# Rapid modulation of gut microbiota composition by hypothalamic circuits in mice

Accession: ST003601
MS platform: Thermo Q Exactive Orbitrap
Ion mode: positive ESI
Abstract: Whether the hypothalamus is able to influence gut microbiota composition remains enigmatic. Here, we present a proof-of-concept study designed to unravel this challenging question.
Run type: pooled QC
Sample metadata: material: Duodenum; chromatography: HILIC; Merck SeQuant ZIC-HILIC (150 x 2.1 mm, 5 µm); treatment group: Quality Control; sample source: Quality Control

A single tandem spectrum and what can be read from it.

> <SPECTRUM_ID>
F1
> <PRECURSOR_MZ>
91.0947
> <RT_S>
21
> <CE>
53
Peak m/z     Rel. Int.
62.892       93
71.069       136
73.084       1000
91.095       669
Ion formula probably C4H12NO+. What was isolated is the M+1 isotope of that ion.
